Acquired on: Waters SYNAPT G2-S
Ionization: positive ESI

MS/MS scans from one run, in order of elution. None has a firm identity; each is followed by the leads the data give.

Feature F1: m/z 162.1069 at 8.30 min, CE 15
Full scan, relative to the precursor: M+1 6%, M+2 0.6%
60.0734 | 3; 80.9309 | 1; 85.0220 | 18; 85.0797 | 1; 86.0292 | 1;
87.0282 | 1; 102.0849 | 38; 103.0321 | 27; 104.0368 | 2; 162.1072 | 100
Losses from the precursor: C3H9N to 103.0321, C2H4O2 to 102.0849.

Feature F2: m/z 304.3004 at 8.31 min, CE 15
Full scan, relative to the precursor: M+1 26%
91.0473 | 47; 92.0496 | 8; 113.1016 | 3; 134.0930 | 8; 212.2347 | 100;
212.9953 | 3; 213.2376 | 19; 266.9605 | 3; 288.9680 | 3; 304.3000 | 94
[M]+ of C21H38N; probably Benzododecinium, CCCCCCCCCCCC[N+](C)(C)Cc1ccccc1 or a near isomer. Likely class: Benzene and substituted derivatives.
Fragment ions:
- 304.3000 precursor
- 212.2347 C14H30N+
Structure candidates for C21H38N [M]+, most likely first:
- Benzododecinium, CCCCCCCCCCCC[N+](C)(C)Cc1ccccc1, p=0.47
- other, p=0.53

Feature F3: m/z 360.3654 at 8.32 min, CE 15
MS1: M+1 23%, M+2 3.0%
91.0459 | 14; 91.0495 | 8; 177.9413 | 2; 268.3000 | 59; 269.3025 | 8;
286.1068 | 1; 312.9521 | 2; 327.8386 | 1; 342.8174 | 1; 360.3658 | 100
Ranked ion formulas (unconfirmed): C25H46N+ 0.12.

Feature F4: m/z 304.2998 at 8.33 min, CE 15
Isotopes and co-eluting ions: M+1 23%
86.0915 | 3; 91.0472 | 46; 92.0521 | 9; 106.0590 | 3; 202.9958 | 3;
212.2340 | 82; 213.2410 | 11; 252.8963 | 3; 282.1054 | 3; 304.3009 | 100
[M]+ of C21H38N; a weak lead is Benzododecinium, CCCCCCCCCCCC[N+](C)(C)Cc1ccccc1 or something close to it. A better scan would help confirm this.
Fragment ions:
- 304.3009 precursor
- 212.2340 C14H30N+
Structure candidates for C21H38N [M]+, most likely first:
- Benzododecinium, CCCCCCCCCCCC[N+](C)(C)Cc1ccccc1, p=0.57
- other, p=0.43

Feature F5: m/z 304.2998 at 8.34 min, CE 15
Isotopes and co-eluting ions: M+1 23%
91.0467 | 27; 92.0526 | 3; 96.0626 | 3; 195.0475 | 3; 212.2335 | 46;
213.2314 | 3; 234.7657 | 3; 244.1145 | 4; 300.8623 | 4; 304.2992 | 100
Ion formula probably C21H38N+. A better scan would help confirm this.

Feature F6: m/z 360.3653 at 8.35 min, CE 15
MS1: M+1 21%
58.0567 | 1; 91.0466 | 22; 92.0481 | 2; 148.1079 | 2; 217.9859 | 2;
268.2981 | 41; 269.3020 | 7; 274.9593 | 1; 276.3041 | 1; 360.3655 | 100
[M]+ of C25H46N; a weak lead is Cetalkonium, CCCCCCCCCCCCCCCC[N+](C)(C)Cc1ccccc1 or something close to it. Likely class: Benzene and substituted derivatives. A better scan would help confirm this.
Fragment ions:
- 268.2981 C18H38N+
Structure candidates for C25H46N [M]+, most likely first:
- Cetalkonium, CCCCCCCCCCCCCCCC[N+](C)(C)Cc1ccccc1, p=0.58
- benzyl-decyl-heptyl-methylazanium, CCCCCCCCCC[N+](C)(CCCCCCC)Cc1ccccc1, p=0.03
- other, p=0.39

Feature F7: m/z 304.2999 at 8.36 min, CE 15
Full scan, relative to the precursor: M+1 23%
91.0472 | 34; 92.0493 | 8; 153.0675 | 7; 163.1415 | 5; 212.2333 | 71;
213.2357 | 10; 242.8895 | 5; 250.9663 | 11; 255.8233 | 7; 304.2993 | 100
Ion formula probably C21H38N+. A better scan would help confirm this. Some main peaks are unassigned, so the spectrum may be mixed.

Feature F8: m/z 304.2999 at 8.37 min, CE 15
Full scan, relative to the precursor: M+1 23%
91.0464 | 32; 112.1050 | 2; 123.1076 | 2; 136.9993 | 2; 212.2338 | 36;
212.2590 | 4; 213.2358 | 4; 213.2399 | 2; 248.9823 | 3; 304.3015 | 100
Ion formula probably C21H38N+. A better scan would help confirm this.

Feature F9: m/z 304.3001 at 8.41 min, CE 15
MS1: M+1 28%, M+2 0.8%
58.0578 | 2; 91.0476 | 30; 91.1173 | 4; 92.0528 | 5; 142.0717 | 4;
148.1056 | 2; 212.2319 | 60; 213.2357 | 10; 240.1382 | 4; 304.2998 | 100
Ion formula probably C21H38N+. A better scan would help confirm this. Some main peaks are unassigned, so the spectrum may be mixed.

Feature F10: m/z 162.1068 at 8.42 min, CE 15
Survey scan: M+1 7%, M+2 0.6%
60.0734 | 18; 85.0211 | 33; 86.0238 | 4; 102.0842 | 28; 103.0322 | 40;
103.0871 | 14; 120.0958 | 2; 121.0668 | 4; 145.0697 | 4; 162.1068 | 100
Losses from the precursor: C3H9N to 103.0322.

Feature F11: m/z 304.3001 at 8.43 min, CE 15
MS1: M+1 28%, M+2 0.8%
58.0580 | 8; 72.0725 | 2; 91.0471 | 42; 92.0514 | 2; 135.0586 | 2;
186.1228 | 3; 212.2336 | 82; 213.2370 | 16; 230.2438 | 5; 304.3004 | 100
Ion formula probably C21H38N+. A better scan would help confirm this. Some main peaks are unassigned, so the spectrum may be mixed.

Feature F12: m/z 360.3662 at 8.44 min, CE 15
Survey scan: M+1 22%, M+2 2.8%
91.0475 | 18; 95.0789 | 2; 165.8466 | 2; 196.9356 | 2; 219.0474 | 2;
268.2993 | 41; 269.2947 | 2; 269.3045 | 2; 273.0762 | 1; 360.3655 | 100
[M]+ of C25H46N; a weak lead is Cetalkonium, CCCCCCCCCCCCCCCC[N+](C)(C)Cc1ccccc1 or something close to it. Likely class: Benzene and substituted derivatives. A better scan would help confirm this.
Fragment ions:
- 268.2993 C18H38N+
Structure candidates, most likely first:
- Cetalkonium, CCCCCCCCCCCCCCCC[N+](C)(C)Cc1ccccc1 as [M]+, p=0.58
- N-benzyloctadecan-1-amine, CCCCCCCCCCCCCCCCCCNCc1ccccc1 as [M+H]+, p=0.03
- other, p=0.39

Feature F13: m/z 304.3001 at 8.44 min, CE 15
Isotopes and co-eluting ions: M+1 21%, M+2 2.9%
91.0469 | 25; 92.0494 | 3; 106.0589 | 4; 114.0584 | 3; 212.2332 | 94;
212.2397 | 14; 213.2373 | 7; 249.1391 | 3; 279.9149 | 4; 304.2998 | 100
Ion formula C21H38N+; adduct and structure open. A better scan would help confirm this. Some main peaks are unassigned, so the spectrum may be mixed.

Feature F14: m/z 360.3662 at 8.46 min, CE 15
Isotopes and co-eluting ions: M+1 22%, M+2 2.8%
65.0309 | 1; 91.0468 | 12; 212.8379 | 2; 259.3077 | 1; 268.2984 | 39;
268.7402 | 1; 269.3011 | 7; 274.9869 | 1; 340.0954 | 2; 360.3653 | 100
[M]+ of C25H46N; a weak lead is Cetalkonium, CCCCCCCCCCCCCCCC[N+](C)(C)Cc1ccccc1 or something close to it. Likely class: Benzene and substituted derivatives. A better scan would help confirm this.
Fragment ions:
- 268.2984 C18H38N+
Structure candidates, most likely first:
- Cetalkonium, CCCCCCCCCCCCCCCC[N+](C)(C)Cc1ccccc1 as [M]+, p=0.57
- N-benzyloctadecan-1-amine, CCCCCCCCCCCCCCCCCCNCc1ccccc1 as [M+H]+, p=0.03
- other, p=0.40

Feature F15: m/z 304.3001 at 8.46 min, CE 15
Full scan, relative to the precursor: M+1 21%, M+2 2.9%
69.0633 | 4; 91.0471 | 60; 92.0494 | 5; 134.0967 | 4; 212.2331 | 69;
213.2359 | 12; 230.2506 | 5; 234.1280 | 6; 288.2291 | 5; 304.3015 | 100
Ion formula probably C21H38N+. A better scan would help confirm this. Some main peaks are unassigned, so the spectrum may be mixed.

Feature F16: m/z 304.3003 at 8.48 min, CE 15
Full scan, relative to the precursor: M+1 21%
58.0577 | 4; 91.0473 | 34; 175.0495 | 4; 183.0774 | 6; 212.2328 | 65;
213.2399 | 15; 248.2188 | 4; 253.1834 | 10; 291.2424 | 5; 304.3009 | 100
Ion formula C21H38N+; adduct and structure open. A better scan would help confirm this. Some main peaks are unassigned, so the spectrum may be mixed.

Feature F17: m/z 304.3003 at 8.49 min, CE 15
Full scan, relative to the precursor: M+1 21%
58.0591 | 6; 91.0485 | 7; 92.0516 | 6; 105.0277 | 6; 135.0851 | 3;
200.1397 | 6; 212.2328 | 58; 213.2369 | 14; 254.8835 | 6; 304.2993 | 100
Ion formula C21H38N+; adduct and structure open. A better scan would help confirm this.

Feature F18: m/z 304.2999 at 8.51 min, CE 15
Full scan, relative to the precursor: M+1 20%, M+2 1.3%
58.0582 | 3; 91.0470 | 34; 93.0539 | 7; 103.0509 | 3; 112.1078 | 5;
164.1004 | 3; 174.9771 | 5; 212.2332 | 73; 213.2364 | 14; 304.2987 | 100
Ion formula C21H38N+; adduct and structure open. A better scan would help confirm this. Some main peaks are unassigned, so the spectrum may be mixed.

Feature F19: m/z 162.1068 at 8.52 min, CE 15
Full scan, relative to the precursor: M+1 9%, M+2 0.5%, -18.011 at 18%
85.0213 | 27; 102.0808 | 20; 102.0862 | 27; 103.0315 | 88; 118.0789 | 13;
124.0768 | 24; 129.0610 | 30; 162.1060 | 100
Losses from the precursor: C2H4O2 to 102.0862.

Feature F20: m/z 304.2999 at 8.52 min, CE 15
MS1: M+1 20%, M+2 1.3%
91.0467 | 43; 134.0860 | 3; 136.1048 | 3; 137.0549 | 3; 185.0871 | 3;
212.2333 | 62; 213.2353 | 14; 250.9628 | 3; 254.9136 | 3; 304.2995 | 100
Ion formula C21H38N+; adduct and structure open. A better scan would help confirm this. Some main peaks are unassigned, so the spectrum may be mixed.

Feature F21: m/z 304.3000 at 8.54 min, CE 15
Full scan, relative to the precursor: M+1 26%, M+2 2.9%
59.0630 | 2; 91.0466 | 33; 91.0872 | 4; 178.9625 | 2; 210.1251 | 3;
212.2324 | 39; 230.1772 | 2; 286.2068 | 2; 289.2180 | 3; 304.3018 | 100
Ion formula C21H38N+; adduct and structure open. A better scan would help confirm this.

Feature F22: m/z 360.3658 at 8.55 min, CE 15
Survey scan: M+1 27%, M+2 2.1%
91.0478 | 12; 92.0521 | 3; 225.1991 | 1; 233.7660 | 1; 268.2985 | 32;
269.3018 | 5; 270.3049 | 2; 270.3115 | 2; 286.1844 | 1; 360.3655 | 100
[M]+ of C25H46N; a weak lead is Cetalkonium, CCCCCCCCCCCCCCCC[N+](C)(C)Cc1ccccc1 or something close to it.
Fragment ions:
- 270.3115 C18H40N+
- 268.2985 C18H38N+
Structure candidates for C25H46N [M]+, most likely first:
- Cetalkonium, CCCCCCCCCCCCCCCC[N+](C)(C)Cc1ccccc1, p=0.44
- other, p=0.56

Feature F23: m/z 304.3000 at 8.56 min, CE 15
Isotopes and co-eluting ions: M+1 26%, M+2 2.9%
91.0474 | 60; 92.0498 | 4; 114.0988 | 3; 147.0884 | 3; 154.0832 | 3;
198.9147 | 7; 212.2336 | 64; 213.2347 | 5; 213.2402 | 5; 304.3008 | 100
Ion formula C21H38N+; adduct and structure open. A better scan would help confirm this. Some main peaks are unassigned, so the spectrum may be mixed.

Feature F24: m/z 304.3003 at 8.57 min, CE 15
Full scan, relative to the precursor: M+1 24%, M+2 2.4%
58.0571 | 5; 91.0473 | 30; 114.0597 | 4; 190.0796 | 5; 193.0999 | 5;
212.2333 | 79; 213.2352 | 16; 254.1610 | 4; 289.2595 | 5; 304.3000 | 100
Ion formula C21H38N+; adduct and structure open. A better scan would help confirm this. Some main peaks are unassigned, so the spectrum may be mixed.

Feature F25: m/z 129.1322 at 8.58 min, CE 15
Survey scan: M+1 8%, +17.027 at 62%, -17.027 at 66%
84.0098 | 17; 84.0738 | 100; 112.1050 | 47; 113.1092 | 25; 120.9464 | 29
Losses from the precursor: NH3 to 112.1050, C2H7N to 84.0738.

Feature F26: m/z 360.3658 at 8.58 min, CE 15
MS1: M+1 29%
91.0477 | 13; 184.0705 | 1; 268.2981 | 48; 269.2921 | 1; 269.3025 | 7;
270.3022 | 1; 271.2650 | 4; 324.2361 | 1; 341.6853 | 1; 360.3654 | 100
[M]+ of C25H46N; a weak lead is Cetalkonium, CCCCCCCCCCCCCCCC[N+](C)(C)Cc1ccccc1 or something close to it. Likely class: Benzene and substituted derivatives. A better scan would help confirm this.
Fragment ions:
- 268.2981 C18H38N+
Structure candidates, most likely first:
- Cetalkonium, CCCCCCCCCCCCCCCC[N+](C)(C)Cc1ccccc1 as [M]+, p=0.58
- N-benzyloctadecan-1-amine, CCCCCCCCCCCCCCCCCCNCc1ccccc1 as [M+H]+, p=0.04
- other, p=0.38

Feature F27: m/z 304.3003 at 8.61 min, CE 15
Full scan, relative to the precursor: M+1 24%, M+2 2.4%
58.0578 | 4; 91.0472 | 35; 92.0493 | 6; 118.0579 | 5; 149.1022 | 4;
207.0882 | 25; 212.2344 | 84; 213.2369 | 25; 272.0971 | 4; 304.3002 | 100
Ion formula C21H38N+; adduct and structure open. A better scan would help confirm this.

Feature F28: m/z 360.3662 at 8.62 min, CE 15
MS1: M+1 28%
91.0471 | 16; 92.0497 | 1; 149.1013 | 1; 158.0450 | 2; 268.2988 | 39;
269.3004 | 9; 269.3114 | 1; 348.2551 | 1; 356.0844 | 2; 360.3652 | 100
[M]+ of C25H46N; a weak lead is Cetalkonium, CCCCCCCCCCCCCCCC[N+](C)(C)Cc1ccccc1 or something close to it. Likely class: Benzene and substituted derivatives. A better scan would help confirm this.
Fragment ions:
- 360.3652 precursor
- 268.2988 C18H38N+
Structure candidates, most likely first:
- Cetalkonium, CCCCCCCCCCCCCCCC[N+](C)(C)Cc1ccccc1 as [M]+, p=0.58
- N-benzyloctadecan-1-amine, CCCCCCCCCCCCCCCCCCNCc1ccccc1 as [M+H]+, p=0.04
- other, p=0.38

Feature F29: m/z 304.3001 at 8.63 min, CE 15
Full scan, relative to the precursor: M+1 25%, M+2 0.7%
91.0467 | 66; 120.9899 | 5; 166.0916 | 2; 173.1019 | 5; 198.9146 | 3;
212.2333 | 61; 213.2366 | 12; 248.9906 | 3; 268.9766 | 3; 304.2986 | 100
Ion formula C21H38N+; adduct and structure open. A better scan would help confirm this. Some main peaks are unassigned, so the spectrum may be mixed.

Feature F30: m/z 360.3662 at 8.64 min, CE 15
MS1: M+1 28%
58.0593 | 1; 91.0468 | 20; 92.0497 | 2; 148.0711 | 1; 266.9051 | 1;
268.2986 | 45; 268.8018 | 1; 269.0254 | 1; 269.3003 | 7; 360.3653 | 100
[M]+ of C25H46N; a weak lead is Cetalkonium, CCCCCCCCCCCCCCCC[N+](C)(C)Cc1ccccc1 or something close to it. Likely class: Benzene and substituted derivatives. A better scan would help confirm this.
Fragment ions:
- 360.3653 precursor
- 268.2986 C18H38N+
Structure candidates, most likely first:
- Cetalkonium, CCCCCCCCCCCCCCCC[N+](C)(C)Cc1ccccc1 as [M]+, p=0.58
- N-benzyloctadecan-1-amine, CCCCCCCCCCCCCCCCCCNCc1ccccc1 as [M+H]+, p=0.04
- other, p=0.38

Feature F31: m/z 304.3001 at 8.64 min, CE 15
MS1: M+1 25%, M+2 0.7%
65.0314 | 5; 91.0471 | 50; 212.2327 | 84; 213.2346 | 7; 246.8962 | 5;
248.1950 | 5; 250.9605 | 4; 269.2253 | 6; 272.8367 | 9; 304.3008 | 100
Ion formula C21H38N+; adduct and structure open. A better scan would help confirm this. Some main peaks are unassigned, so the spectrum may be mixed.

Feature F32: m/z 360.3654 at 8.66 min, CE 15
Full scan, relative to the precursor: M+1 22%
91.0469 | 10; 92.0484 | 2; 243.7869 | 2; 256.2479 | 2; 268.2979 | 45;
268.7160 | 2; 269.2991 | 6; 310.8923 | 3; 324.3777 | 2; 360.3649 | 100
[M]+ of C25H46N; a weak lead is Cetalkonium, CCCCCCCCCCCCCCCC[N+](C)(C)Cc1ccccc1 or something close to it.
Fragment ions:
- 360.3649 precursor
- 268.2979 C18H38N+
Structure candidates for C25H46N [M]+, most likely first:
- Cetalkonium, CCCCCCCCCCCCCCCC[N+](C)(C)Cc1ccccc1, p=0.44
- other, p=0.56

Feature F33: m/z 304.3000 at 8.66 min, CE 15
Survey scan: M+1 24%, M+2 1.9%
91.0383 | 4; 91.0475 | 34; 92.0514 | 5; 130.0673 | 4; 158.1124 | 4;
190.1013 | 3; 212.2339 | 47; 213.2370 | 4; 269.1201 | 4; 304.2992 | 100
[M]+ of C21H38N; probably Benzododecinium, CCCCCCCCCCCC[N+](C)(C)Cc1ccccc1 or a near isomer. Likely class: Benzene and substituted derivatives. A better scan would help confirm this.
Fragment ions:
- 304.2992 precursor
- 212.2339 C14H30N+
Structure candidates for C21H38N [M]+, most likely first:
- Benzododecinium, CCCCCCCCCCCC[N+](C)(C)Cc1ccccc1, p=0.88
- other, p=0.12

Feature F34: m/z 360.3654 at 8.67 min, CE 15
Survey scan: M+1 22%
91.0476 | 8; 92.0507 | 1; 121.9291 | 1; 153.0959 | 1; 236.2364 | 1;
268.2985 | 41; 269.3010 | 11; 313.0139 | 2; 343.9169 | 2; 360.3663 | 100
Ranked ion formulas (unconfirmed): C25H46N+ 0.09.
